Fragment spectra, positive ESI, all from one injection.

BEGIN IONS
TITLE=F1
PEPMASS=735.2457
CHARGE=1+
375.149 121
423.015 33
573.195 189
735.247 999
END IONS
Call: Likely formula C33H44O17 ([M+Na]+, ion C33H44NaO17+). Confidence 0.72. Retention 3.9 min.
Candidates for C33H44O17 [M+Na]+, with the chance of each: Medioresinol Di-O-, COc1cc(C2OCC3C(c4cc(OC)c(OC5OC(CO)C(O)C(O)C5O)c(OC)c4)OCC23)ccc1OC1OC(CO)C(O)C(O)C1O: 0.15; COc1ccc(C2OCC3C(c4cc(OC)c(OC5OC(CO)C(O)C(O)C5O)c(OC)c4)OCC23)cc1OC1OC(CO)C(O)C(O)C1O: 0.05; not listed: 0.80
Peaks: m/z 375.149 C13H27O12+; m/z 573.195 C27H34NaO12+; m/z 735.247 C33H44NaO17+ precursor

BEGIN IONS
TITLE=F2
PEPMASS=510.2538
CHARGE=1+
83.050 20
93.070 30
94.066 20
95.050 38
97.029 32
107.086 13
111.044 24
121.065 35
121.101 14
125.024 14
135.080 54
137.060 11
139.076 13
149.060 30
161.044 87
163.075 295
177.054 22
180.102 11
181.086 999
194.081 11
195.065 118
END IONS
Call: Tentative composition C22H40NO12+. This ion alone may not settle the call. Confidence 0.68. Retention 4.7 min.
Peaks: m/z 135.080 C9H11O+; m/z 161.044 C6H9O5+; m/z 163.075 C10H11O2+; m/z 181.086 C10H13O3+; m/z 195.065 C10H11O4+

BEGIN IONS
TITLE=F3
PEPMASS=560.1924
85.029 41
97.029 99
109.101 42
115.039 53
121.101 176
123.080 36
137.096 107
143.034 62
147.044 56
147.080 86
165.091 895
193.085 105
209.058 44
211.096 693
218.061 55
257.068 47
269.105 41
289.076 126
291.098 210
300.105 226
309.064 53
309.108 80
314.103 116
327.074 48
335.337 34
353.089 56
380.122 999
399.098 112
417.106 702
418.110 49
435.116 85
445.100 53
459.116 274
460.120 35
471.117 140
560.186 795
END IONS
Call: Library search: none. Formula: undetermined. Fragments with one fitting formula: 121.101 C9H13+, 115.039 C5H7O3+, 97.029 C5H5O2+. Retention 3.9 min.

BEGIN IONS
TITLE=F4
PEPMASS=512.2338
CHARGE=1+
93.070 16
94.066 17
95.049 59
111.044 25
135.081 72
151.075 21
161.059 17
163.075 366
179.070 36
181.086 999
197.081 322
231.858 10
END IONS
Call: Likely formula C21H34O13 ([M+NH4]+, ion C21H38NO13+). This scan alone may not settle the call. Confidence 0.92. Retention 4.4 min.
Peaks: m/z 95.049 C6H7O+; m/z 135.081 C9H11O+; m/z 163.075 C10H11O2+; m/z 181.086 C10H13O3+; m/z 197.081 C10H13O4+

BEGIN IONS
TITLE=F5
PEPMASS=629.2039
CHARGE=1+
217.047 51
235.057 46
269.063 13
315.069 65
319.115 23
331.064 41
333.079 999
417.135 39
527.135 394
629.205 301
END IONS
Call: Tentative composition C26H38NaO16+. Confidence 0.52. Retention 4.6 min.
Peaks: m/z 217.047 C10H10NaO4+; m/z 235.057 C10H12NaO5+; m/z 315.069 C11H16NaO9+; m/z 331.064 C11H16NaO10+; m/z 333.079 C11H18NaO10+; m/z 527.135 C21H28NaO14+; m/z 629.205 C26H38NaO16+ precursor

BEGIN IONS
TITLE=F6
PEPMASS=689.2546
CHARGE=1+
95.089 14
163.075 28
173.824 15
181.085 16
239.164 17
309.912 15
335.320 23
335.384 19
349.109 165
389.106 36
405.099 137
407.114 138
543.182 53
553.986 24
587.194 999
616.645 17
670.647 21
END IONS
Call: Tentative composition C33H41N2O14+. This ion alone may not settle the call. Retention 4.6 min.

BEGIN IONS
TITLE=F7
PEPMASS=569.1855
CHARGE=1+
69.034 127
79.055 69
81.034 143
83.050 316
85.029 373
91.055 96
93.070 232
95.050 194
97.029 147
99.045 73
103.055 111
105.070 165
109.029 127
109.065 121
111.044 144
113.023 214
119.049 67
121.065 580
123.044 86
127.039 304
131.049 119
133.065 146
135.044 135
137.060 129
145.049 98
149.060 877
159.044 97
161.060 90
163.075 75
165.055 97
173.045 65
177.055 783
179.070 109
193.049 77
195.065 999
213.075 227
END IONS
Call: Likely formula C26H32O14 ([M+H]+, ion C26H33O14+). This scan alone may not settle the call. Confidence 0.87. Retention 4.6 min.
Peaks: m/z 69.034 C4H5O+; m/z 79.055 C6H7+; m/z 81.034 C5H5O+; m/z 83.050 C5H7O+; m/z 85.029 C4H5O2+; m/z 91.055 C7H7+; m/z 93.070 C7H9+; m/z 95.050 C6H7O+; m/z 97.029 C5H5O2+; m/z 99.045 C5H7O2+; m/z 103.055 C8H7+; m/z 105.070 C8H9+; m/z 109.029 C6H5O2+; m/z 109.065 C7H9O+; m/z 111.044 C6H7O2+; m/z 113.023 C5H5O3+; m/z 119.049 C8H7O+; m/z 121.065 C8H9O+; m/z 123.044 C7H7O2+; m/z 127.039 C6H7O3+; m/z 131.049 C9H7O+; m/z 133.065 C9H9O+; m/z 135.044 C8H7O2+; m/z 137.060 C8H9O2+; m/z 145.049 C6H9O4+; m/z 149.060 C9H9O2+; m/z 159.044 C10H7O2+; m/z 161.060 C10H9O2+; m/z 163.075 C10H11O2+; m/z 165.055 C9H9O3+; m/z 173.045 C7H9O5+; m/z 177.055 C10H9O3+; m/z 179.070 C10H11O3+; m/z 193.049 C10H9O4+; m/z 195.065 C10H11O4+; m/z 213.075 C10H13O5+

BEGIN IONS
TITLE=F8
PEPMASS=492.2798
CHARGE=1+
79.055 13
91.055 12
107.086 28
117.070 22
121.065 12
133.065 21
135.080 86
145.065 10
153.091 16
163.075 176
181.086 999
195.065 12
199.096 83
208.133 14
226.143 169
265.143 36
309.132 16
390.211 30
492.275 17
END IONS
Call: Tentative composition C23H42NO10+. Confidence 0.64. Retention 4.7 min.
Peaks: m/z 135.080 C9H11O+; m/z 163.075 C10H11O2+; m/z 181.086 C10H13O3+; m/z 199.096 C10H15O4+; m/z 226.143 C12H20NO3+; m/z 492.275 C23H42NO10+ precursor

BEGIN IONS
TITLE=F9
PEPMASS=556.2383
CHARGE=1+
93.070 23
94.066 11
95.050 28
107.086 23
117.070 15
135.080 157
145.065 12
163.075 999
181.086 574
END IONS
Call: Likely formula C26H34O12 ([M+NH4]+, ion C26H38NO12+). Confidence 0.73. Retention 4.8 min.
Peaks: m/z 135.080 C9H11O+; m/z 163.075 C10H11O2+; m/z 181.086 C10H13O3+

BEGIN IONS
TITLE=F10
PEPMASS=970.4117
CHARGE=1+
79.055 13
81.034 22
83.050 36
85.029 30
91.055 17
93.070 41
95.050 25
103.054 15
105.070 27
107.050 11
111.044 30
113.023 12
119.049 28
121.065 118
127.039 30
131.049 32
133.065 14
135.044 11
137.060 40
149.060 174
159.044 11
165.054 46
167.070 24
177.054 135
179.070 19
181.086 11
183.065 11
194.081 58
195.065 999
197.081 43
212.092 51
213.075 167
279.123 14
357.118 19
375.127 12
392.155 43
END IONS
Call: Likely formula C21H32O12 ([2M+NH4]+, ion C42H68NO24+). Class: Prenol lipids. This ion alone may not settle the call. Confidence 0.90. Retention 4.6 min.
Peaks: m/z 93.070 C7H9+; m/z 121.065 C8H9O+; m/z 149.060 C9H9O2+; m/z 165.054 C9H9O3+; m/z 177.054 C10H9O3+; m/z 194.081 C10H12NO3+; m/z 195.065 C10H11O4+; m/z 197.081 C10H13O4+; m/z 212.092 C10H14NO4+; m/z 213.075 C10H13O5+; m/z 392.155 C16H26NO10+

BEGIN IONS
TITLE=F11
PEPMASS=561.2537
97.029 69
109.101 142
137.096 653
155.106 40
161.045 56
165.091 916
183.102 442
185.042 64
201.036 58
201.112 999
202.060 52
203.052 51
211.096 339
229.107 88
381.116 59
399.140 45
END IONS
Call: Tentative composition C26H41O13+. Confidence 0.81. Retention 3.7 min.
Peaks: m/z 97.029 C5H5O2+; m/z 109.101 C8H13+; m/z 137.096 C9H13O+; m/z 155.106 C9H15O2+; m/z 161.045 C6H9O5+; m/z 165.091 C10H13O2+; m/z 183.102 C10H15O3+; m/z 201.112 C10H17O4+; m/z 211.096 C11H15O4+; m/z 229.107 C11H17O5+

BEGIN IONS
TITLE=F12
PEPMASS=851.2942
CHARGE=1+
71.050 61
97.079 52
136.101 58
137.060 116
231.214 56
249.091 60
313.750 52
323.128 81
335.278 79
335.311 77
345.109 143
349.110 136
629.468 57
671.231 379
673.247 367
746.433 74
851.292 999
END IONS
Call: Tentative composition C38H52NaO20+. Confidence 0.82. Retention 4.2 min.
Peaks: m/z 71.050 C4H7O+; m/z 137.060 C8H9O2+; m/z 249.091 C17H13O2+; m/z 323.128 C20H19O4+; m/z 335.278 C18H39O5+; m/z 345.109 C20H18NaO4+; m/z 349.110 C12H22NaO10+; m/z 671.231 C32H40NaO14+; m/z 851.292 C38H52NaO20+ precursor

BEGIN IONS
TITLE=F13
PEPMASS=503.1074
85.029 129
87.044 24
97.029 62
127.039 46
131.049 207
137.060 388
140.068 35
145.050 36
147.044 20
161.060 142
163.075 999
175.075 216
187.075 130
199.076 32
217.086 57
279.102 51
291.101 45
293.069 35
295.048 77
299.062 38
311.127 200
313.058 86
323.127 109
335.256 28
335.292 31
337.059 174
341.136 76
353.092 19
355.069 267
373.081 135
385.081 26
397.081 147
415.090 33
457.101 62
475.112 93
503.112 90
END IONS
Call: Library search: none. Formula: undetermined. Fragments with one fitting formula: 97.029 C5H5O2+, 85.029 C4H5O2+. Retention 4.1 min.

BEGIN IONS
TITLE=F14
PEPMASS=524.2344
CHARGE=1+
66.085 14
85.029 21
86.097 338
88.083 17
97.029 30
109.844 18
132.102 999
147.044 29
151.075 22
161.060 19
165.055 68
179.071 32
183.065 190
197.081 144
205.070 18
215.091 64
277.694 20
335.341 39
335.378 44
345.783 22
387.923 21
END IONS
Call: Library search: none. Tentative formulas, best first: C22H38NO13+ (76% of fragment height). Assuming C22H38NO13+: fragments: 215.091 C10H15O5+, 197.081 C10H13O4+, 183.065 C9H11O4+, 165.055 C9H9O3+. Retention 1.9 min.

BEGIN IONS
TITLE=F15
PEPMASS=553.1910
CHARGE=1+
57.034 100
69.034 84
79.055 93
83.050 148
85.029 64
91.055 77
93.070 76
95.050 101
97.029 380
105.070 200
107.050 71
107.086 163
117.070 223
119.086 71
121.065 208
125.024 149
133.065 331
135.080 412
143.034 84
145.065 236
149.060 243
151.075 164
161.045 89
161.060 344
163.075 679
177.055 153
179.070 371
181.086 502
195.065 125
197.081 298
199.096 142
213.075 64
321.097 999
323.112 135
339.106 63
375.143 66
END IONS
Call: Tentative composition C26H33O13+. Confidence 0.88. Retention 4.8 min.
Peaks: m/z 57.034 C3H5O+; m/z 69.034 C4H5O+; m/z 79.055 C6H7+; m/z 83.050 C5H7O+; m/z 85.029 C4H5O2+; m/z 91.055 C7H7+; m/z 93.070 C7H9+; m/z 95.050 C6H7O+; m/z 97.029 C5H5O2+; m/z 105.070 C8H9+; m/z 107.050 C7H7O+; m/z 107.086 C8H11+; m/z 117.070 C9H9+; m/z 119.086 C9H11+; m/z 121.065 C8H9O+; m/z 125.024 C6H5O3+; m/z 133.065 C9H9O+; m/z 135.080 C9H11O+; m/z 143.034 C6H7O4+; m/z 145.065 C10H9O+; m/z 149.060 C9H9O2+; m/z 151.075 C9H11O2+; m/z 161.045 C6H9O5+; m/z 161.060 C10H9O2+; m/z 163.075 C10H11O2+; m/z 177.055 C10H9O3+; m/z 179.070 C10H11O3+; m/z 181.086 C10H13O3+; m/z 195.065 C10H11O4+; m/z 197.081 C10H13O4+; m/z 199.096 C10H15O4+; m/z 321.097 C16H17O7+; m/z 323.112 C16H19O7+; m/z 375.143 C20H23O7+

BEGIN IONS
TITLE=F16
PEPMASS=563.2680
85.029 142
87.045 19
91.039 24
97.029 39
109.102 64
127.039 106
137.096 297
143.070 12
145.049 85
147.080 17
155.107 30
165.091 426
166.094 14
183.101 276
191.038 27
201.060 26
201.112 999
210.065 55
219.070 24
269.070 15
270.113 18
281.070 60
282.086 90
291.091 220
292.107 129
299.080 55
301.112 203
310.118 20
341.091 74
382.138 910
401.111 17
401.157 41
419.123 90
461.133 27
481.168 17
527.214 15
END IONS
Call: Tentative composition C31H39N4O4S+. This scan alone may not settle the call. Confidence 0.69. Retention 3.8 min.
Peaks: m/z 85.029 C4H5O2+; m/z 109.102 C8H13+; m/z 127.039 C6H7O3+; m/z 137.096 C9H13O+; m/z 145.049 C6H9O4+; m/z 165.091 C10H13O2+; m/z 183.101 C10H15O3+; m/z 201.112 C10H17O4+; m/z 301.112 C15H17N4OS+; m/z 341.091 C21H13N2O3+; m/z 382.138 C26H22OS+•; m/z 401.157 C26H25O2S+

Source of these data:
Source: Valeriana officinalis
MS platform: Orbitrap Fusion
Material: stem
Setting: botanical garden, adult live plants
Dataset: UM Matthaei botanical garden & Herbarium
